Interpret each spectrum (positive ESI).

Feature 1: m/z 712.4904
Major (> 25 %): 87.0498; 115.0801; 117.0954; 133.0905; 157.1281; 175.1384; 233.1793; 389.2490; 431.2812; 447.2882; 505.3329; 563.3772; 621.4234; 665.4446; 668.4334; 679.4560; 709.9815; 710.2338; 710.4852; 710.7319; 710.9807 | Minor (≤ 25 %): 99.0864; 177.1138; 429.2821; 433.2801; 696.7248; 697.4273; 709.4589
Losses from the precursor: C3H9NO2 to 621.4234. No formula scored well. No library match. Observed at 10.0 min.

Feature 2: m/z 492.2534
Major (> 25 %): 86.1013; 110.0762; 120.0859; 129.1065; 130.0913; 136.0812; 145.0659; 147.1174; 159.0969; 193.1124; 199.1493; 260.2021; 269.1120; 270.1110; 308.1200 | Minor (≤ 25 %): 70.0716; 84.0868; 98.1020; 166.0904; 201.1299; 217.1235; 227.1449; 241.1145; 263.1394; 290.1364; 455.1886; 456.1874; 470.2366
No formula scored well. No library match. Observed at 3.7 min.

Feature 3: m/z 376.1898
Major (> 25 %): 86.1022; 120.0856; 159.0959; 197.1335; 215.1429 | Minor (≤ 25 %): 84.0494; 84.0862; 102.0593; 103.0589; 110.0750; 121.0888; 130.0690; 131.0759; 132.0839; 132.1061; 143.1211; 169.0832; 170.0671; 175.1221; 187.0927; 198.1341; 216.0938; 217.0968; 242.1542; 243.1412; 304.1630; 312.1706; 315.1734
Ion formula probably C19H26N3O5+. Another ion of the same compound would help confirm this. Observed at 3.4 min.

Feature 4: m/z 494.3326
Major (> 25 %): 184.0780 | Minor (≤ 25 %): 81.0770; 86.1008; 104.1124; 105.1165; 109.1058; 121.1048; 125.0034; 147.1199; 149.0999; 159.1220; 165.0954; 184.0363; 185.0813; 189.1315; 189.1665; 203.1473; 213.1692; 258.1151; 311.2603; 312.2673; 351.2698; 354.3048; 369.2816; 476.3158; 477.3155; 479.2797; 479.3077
Candidate ion formulas, none certain: C28H48NO4S+, score 0.21. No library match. Observed at 6.3 min.

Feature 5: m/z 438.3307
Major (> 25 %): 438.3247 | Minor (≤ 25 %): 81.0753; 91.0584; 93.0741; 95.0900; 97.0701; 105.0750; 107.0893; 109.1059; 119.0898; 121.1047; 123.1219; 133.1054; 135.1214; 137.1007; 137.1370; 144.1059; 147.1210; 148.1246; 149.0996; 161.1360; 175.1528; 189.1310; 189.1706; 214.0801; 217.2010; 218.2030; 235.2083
No formula scored well. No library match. Observed at 6.1 min.

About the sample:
Source: Mus musculus
Instrument: impact
Run details: extract: 50% methanol; latitude and longitude as deposited: 32.84 N, 117.26 W; infection phase: post; health: Chagas disease (infected); time: day 21 post-infection; method: LC-MS C18 positive ESI, maXis Impact; material: feces; treatment: Trypanosoma cruzi infection (CL+Luc)
Accession: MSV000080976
